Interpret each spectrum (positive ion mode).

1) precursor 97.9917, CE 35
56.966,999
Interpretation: Likely inorganic or metal-containing ion. Observed at 11.0 min.

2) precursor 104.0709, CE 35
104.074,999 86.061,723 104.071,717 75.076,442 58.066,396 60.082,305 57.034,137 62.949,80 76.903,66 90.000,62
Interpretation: [M+H]+ of C4H9NO2, probably 3-aminoisobutanoic acid, CC(CN)C(=O)O. Observed at 11.0 min.
Fragment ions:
- 57.034: C3H5O+
- 58.066: C3H8N+
- 60.082: C3H10N+
- 86.061: C4H8NO+
- 104.071: C4H10NO2+ precursor
Ranked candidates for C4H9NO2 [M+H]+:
- 3-aminoisobutanoic acid, CC(CN)C(=O)O, p=87%
- none of these, p=13%

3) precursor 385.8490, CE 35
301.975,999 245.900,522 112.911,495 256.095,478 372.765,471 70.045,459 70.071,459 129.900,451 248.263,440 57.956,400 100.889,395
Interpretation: Likely inorganic or metal-containing ion. Observed at 11.0 min.

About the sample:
Acquired on: Q Exactive
Method: HILIC positive mode DDA
Run type: pooled QC
This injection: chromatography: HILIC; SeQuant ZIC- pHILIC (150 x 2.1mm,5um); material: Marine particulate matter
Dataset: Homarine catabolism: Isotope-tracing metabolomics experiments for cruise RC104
